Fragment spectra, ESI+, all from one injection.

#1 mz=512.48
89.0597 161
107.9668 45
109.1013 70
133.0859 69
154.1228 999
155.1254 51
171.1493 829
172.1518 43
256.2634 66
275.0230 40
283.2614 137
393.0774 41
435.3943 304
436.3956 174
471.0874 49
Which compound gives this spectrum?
Low-mass fragments fit 171.1493 C9H19N2O+, 154.1228 C9H16NO+, 133.0859 C6H13O3+, 109.1013 C8H13+, 89.0597 C4H9O2+. Commonly read as 89.0597 (polyethylene glycol unit), though other structures fit. RT 11.3 min.

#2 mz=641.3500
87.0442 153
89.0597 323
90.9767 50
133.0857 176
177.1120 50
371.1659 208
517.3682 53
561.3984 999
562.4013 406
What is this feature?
Low-mass fragments fit 89.0597 C4H9O2+, 87.0442 C4H7O2+. Commonly read as 89.0597 (polyethylene glycol unit), though other structures fit. RT 11.5 min.

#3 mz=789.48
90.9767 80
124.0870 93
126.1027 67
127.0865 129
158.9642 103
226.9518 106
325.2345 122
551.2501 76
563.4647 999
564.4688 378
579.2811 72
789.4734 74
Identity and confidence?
Low-mass fragments fit 126.1027 C6H12N3+, 124.0870 C6H10N3+. RT 12.8 min.

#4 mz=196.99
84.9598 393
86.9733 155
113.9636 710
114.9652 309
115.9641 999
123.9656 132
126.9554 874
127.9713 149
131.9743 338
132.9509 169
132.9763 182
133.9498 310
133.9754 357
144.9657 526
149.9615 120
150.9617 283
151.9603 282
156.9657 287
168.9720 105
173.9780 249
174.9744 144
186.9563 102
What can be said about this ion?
Reads as inorganic or metal-containing ion. RT 13.2 min.

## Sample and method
Source given for the study: environmental samples
Acquired on: Q Exactive
Preparation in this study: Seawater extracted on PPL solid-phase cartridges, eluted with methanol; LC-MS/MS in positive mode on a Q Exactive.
Material: seawater dissolved organic matter
Method: positive mode
Extract: PPL solid-phase extraction
Project: Marine DOM Hawaii K-Bay Survey
Repository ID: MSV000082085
